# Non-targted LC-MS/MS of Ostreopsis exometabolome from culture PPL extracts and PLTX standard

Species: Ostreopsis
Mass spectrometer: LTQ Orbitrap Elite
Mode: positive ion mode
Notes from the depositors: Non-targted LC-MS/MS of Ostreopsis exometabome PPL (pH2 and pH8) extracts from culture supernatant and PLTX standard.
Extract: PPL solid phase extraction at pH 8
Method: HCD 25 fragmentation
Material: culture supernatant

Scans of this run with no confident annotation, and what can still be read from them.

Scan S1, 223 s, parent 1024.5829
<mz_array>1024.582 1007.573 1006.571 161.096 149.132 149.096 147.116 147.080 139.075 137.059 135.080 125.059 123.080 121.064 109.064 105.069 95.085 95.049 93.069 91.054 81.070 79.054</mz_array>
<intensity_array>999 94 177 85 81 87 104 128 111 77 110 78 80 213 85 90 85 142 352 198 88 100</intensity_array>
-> Ion formula probably C53H86NO18+.
Peak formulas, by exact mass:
1024.582 precursor
1006.571 C53H84NO17+ (H2O lost)
161.096 C11H13O+
149.132 C11H17+
149.096 C10H13O+
147.116 C11H15+
147.080 C10H11O+
139.075 C8H11O2+
137.059 C8H9O2+
135.080 C9H11O+
125.059 C7H9O2+
123.080 C8H11O+
121.064 C8H9O+
109.064 C7H9O+
105.069 C8H9+
95.085 C7H11+
95.049 C6H7O+
93.069 C7H9+
91.054 C7H7+
81.070 C6H9+
79.054 C6H7+

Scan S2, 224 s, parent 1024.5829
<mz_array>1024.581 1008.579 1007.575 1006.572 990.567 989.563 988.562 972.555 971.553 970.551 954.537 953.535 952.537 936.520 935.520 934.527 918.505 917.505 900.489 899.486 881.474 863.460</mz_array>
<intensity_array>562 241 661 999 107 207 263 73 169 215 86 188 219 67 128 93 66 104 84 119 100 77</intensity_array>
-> Ion formula probably C53H86NO18+.
Peak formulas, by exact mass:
1024.581 precursor
1007.575 C53H85NO17+•
1006.572 C53H84NO17+ (H2O lost)
988.562 C53H82NO16+ (2 H2O lost)
971.553 C50H83O18+ (C3H3N lost)
970.551 C53H80NO15+ (3 H2O lost)
953.535 C49H79NO17+•
935.520 C49H77NO16+•
918.505 C45H76NO18+ (C8H10 lost)
917.505 C46H77O18+ (C7H9N lost)
899.486 C45H73NO17+•
881.474 C45H71NO16+•
863.460 C42H71O18+ (C11H15N lost)

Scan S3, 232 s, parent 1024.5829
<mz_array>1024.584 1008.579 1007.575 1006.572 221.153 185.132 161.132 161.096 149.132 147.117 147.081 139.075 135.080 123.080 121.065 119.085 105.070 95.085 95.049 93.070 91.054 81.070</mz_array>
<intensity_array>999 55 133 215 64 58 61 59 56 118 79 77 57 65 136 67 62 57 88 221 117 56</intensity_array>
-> Ion formula probably C53H86NO18+.
Peak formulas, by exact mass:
1024.584 precursor
1007.575 C53H85NO17+•
1006.572 C53H84NO17+ (H2O lost)
221.153 C14H21O2+
185.132 C14H17+
161.132 C12H17+
161.096 C11H13O+
149.132 C11H17+
147.117 C11H15+
147.081 C10H11O+
139.075 C8H11O2+
135.080 C9H11O+
123.080 C8H11O+
121.065 C8H9O+
119.085 C9H11+
105.070 C8H9+
95.085 C7H11+
95.049 C6H7O+
93.070 C7H9+
91.054 C7H7+
81.070 C6H9+

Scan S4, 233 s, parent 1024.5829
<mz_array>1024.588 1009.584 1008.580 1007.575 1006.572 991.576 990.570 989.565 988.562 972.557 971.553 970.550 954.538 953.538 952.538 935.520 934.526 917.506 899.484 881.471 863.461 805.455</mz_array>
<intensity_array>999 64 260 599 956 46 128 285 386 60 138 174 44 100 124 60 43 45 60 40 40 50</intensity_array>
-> Ion formula probably C53H86NO18+.
Peak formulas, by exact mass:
1024.588 precursor
1007.575 C53H85NO17+•
1006.572 C53H84NO17+ (H2O lost)
989.565 C53H83NO16+•
988.562 C53H82NO16+ (2 H2O lost)
971.553 C50H83O18+ (C3H3N lost)
970.550 C53H80NO15+ (3 H2O lost)
952.538 C53H78NO14+ (H8O4 lost)
917.506 C46H77O18+ (C7H9N lost)
863.461 C42H71O18+ (C11H15N lost)
805.455 C40H69O16+

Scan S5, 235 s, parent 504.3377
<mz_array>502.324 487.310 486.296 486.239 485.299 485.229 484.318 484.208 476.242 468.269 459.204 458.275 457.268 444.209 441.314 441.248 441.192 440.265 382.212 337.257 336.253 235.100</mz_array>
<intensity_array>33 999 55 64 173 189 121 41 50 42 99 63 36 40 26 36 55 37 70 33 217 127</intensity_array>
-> Mass differences fit NH3 to 487.310. Formula candidates: C26H50NO6S+, score 0.08. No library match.

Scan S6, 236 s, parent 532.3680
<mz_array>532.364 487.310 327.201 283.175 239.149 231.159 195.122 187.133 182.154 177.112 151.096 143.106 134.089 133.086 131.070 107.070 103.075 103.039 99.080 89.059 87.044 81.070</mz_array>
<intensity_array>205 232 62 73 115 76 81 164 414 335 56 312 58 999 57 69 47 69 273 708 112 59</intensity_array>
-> Mass differences fit C2H7N to 487.310. By mass alone: 143.106 C8H15O2+, 131.070 C6H11O3+, 107.070 C4H11O3+, 103.039 C4H7O3+, 89.059 C4H9O2+, 87.044 C4H7O2+, 81.070 C6H9+. Possible markers: 89.059 (polyethylene glycol unit). No confident formula. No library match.

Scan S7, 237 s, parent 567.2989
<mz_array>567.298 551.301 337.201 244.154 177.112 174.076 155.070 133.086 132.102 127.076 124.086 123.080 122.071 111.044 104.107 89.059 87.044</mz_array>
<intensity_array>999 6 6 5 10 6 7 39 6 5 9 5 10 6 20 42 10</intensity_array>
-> By mass alone: 155.070 C8H11O3+, 132.102 C6H14NO2+, 127.076 C7H11O2+, 124.086 C6H10N3+, 122.071 C6H8N3+, 104.107 C5H14NO+, 89.059 C4H9O2+, 87.044 C4H7O2+. Possible markers: 104.107 (choline), 89.059 (polyethylene glycol unit). Formula candidates: C22H43N6O11+, score 0.28. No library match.

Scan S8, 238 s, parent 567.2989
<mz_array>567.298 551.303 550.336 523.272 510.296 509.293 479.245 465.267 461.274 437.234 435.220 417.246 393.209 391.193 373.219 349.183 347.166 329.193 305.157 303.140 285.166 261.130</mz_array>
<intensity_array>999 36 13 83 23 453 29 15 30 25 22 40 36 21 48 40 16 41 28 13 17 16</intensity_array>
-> No confident formula. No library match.

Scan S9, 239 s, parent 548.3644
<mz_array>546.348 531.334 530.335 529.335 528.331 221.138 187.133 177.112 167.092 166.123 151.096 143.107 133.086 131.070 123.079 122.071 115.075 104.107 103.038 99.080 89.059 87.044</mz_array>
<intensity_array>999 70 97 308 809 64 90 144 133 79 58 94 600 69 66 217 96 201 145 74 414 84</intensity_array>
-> Composition C24H54NO12+; not identified further.

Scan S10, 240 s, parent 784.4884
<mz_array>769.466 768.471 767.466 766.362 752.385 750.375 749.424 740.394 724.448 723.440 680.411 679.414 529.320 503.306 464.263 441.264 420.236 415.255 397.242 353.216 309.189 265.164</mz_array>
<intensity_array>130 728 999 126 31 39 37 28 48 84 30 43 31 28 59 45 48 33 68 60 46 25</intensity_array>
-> [M+NH4]+ of C34H70O18, probably HO-PEG17-OH, OCCOCCOCCOCCOCCOCCOCCOCCOCCOCCOCCOCCOCCOCCOCCOCCOCCO. Class: Organooxygen compounds. This scan alone may not settle the call.
Ranked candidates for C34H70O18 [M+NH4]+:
HO-PEG17-OH, OCCOCCOCCOCCOCCOCCOCCOCCOCCOCCOCCOCCOCCOCCOCCOCCOCCO 0.81
other 0.19
Peak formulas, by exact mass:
767.466 C34H71O18+ (NH3 lost)
420.236 C23H34NO6+
397.242 C18H37O9+ (piece *CCOCCOCCOCCOCCOCCOCCOCCOCCO)
353.216 C16H33O8+ (piece *CCOCCOCCOCCOCCOCCOCCOCCO)
309.189 C14H29O7+ (piece *CCOCCOCCOCCOCCOCCOCCO)

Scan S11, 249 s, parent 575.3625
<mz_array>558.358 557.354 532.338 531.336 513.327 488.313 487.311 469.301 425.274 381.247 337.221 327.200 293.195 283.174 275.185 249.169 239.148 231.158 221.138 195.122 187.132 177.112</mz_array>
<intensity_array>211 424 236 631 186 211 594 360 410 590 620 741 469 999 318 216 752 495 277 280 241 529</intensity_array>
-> Ion C26H55O13+, likely [M+H]+ of C26H54O13; structure open. This scan alone may not settle the call.
Peak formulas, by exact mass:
557.354 C26H53O12+ (H2O lost)
531.336 C24H51O12+ (C2H4O lost)
513.327 C24H49O11+ (C2H6O2 lost)
487.311 C22H47O11+ (C4H8O2 lost)
469.301 C22H45O10+ (C4H10O3 lost)
425.274 C20H41O9+ (C6H14O4 lost)
381.247 C18H37O8+ (C8H18O5 lost)
337.221 C16H33O7+
327.200 C14H31O8+
293.195 C14H29O6+
283.174 C12H27O7+
275.185 C14H27O5+
249.169 C12H25O5+
239.148 C10H23O6+
231.158 C12H23O4+
221.138 C10H21O5+
195.122 C8H19O5+
187.132 C10H19O3+
177.112 C8H17O4+

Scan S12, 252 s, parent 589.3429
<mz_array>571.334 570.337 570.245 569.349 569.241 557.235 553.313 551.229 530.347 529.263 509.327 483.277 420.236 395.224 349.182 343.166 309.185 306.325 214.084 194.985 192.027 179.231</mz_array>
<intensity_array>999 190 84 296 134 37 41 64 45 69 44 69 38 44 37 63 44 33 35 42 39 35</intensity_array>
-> Ion C26H53O14+, likely [M+H]+ of C26H52O14; structure open. This scan alone may not settle the call.
Peak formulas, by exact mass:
571.334 C26H51O13+ (H2O lost)
309.185 C21H25O2+

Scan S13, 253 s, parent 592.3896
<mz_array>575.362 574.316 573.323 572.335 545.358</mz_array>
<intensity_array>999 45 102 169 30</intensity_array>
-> [M+NH4]+ of C26H54O13; best candidate, uncertain: OCCOCCOCCOCCOCCOCCCCOCCOCCOCCOCCOCCOCCO. This scan alone may not settle the call.
Ranked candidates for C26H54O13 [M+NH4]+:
OCCOCCOCCOCCOCCOCCCCOCCOCCOCCOCCOCCOCCO 0.62
other 0.38
Peak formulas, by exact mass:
575.362 C26H55O13+ (NH3 lost)

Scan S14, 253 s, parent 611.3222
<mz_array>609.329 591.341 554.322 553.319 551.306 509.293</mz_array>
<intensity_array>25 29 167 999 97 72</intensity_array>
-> Ion C26H52NaO14+, likely [M+Na]+ of C26H52O14; structure open. Another ion of the same compound would help confirm this.
Peak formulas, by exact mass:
551.306 C26H47O12+ (H5NaO2 lost)

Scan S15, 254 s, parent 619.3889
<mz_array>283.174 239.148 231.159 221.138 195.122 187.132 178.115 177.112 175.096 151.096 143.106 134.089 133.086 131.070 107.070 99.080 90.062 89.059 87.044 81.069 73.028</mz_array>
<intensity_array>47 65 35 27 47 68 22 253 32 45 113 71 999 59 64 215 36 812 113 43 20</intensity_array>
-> Ion formula probably C28H59O14+.
Peak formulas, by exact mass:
283.174 C12H27O7+
239.148 C10H23O6+
195.122 C8H19O5+
187.132 C10H19O3+
177.112 C8H17O4+
151.096 C6H15O4+
143.106 C8H15O2+
131.070 C6H11O3+
107.070 C4H11O3+
99.080 C6H11O+
89.059 C4H9O2+
87.044 C4H7O2+
81.069 C6H9+

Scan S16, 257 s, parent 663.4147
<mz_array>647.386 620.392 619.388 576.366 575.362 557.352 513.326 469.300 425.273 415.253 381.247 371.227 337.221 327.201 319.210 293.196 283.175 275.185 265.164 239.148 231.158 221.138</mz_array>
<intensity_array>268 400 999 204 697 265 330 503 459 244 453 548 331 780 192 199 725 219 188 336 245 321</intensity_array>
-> Ion formula probably C30H63O15+. This scan alone may not settle the call.
Peak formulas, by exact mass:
647.386 C29H59O15+ (CH4 lost)
619.388 C28H59O14+ (C2H4O lost)
575.362 C26H55O13+ (C4H8O2 lost)
557.352 C26H53O12+ (C4H10O3 lost)
513.326 C24H49O11+ (C6H14O4 lost)
469.300 C22H45O10+ (C8H18O5 lost)
425.273 C20H41O9+
415.253 C18H39O10+
381.247 C18H37O8+
371.227 C16H35O9+
337.221 C16H33O7+
327.201 C14H31O8+
319.210 C16H31O6+
293.196 C14H29O6+
283.175 C12H27O7+
275.185 C14H27O5+
265.164 C12H25O6+
239.148 C10H23O6+
231.158 C12H23O4+
221.138 C10H21O5+

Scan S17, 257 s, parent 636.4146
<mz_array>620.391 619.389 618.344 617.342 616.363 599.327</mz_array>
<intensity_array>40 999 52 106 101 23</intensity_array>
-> Ion C28H62NO14+, likely [M+NH4]+ of C28H58O14; structure open. This scan alone may not settle the call.
Peak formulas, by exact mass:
619.389 C28H59O14+ (NH3 lost)

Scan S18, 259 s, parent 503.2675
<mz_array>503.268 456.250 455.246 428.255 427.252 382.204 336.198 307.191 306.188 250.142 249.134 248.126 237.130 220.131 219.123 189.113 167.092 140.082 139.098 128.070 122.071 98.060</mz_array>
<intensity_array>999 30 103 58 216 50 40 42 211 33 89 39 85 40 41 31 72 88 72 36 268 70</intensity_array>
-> By mass alone: 167.092 C7H11N4O+, 140.082 C6H10N3O+, 139.098 C6H11N4+, 128.070 C6H10NO2+, 122.071 C6H8N3+. Formula candidates: C26H39N4O4S+, score 0.12. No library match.

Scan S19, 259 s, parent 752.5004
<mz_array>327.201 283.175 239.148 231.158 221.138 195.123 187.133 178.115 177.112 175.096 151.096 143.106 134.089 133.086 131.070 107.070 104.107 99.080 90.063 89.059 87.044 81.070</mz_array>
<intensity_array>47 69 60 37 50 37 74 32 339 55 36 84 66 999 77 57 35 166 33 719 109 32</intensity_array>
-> Ion C34H74NO16+, likely [M+NH4]+ of C34H70O16; structure open.
Peak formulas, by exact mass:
327.201 C14H31O8+
283.175 C12H27O7+
239.148 C10H23O6+
221.138 C10H21O5+
187.133 C10H19O3+
177.112 C8H17O4+
175.096 C8H15O4+
143.106 C8H15O2+
131.070 C6H11O3+
107.070 C4H11O3+
99.080 C6H11O+
89.059 C4H9O2+
87.044 C4H7O2+

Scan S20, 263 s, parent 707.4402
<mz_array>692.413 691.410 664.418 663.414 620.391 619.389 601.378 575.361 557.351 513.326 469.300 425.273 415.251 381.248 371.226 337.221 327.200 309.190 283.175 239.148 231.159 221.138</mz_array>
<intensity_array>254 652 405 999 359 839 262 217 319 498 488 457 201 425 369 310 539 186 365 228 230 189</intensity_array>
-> Ion formula probably C32H67O16+. Another ion of the same compound would help confirm this.
Peak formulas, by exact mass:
691.410 C31H63O16+ (CH4 lost)
663.414 C30H63O15+ (C2H4O lost)
619.389 C28H59O14+ (C4H8O2 lost)
601.378 C28H57O13+ (C4H10O3 lost)
575.361 C26H55O13+ (C6H12O3 lost)
557.351 C26H53O12+ (C6H14O4 lost)
513.326 C24H49O11+ (C8H18O5 lost)
469.300 C22H45O10+
425.273 C20H41O9+
415.251 C18H39O10+
381.248 C18H37O8+
371.226 C16H35O9+
337.221 C16H33O7+
327.200 C14H31O8+
309.190 C14H29O7+
283.175 C12H27O7+
239.148 C10H23O6+
231.159 C12H23O4+
221.138 C10H21O5+

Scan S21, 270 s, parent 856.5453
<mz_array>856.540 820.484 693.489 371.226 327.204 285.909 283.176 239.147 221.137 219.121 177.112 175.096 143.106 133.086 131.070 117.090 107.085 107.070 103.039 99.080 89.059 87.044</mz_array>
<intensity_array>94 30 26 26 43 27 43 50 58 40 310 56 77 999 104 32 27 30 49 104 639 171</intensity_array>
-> Ion formula probably C38H82NO19+.
Ranked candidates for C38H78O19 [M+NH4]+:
CCC(CO)(COCCOCCOCCOCCOCCOCCOCCOCCO)COCCOCCOCCOCCOCCOCCOCCOCCO (in silico) 0.08
OCCOCCOCCOCCOCCOCCOCCOCCOCCCCOCCOCCOCCOCCOCCOCCOCCOCCOCCO 0.04
other 0.88
Peak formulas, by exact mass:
856.540 precursor
283.176 C12H27O7+
239.147 C10H23O6+
221.137 C10H21O5+
177.112 C8H17O4+
175.096 C8H15O4+
143.106 C8H15O2+
131.070 C6H11O3+
103.039 C4H7O3+
99.080 C6H11O+
89.059 C4H9O2+
87.044 C4H7O2+

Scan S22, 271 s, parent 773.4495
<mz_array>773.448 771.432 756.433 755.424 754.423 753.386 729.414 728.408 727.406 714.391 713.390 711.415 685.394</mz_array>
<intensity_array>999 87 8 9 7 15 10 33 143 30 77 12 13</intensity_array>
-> Ion C34H70NaO17+, likely [M+Na]+ of C34H70O17; structure open. Another ion of the same compound would help confirm this.
Peak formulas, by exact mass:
773.448 precursor
727.406 C32H64NaO16+ (C2H6O lost)
713.390 C31H62NaO16+ (C3H8O lost)
685.394 C30H62NaO15+ (C4H8O2 lost)
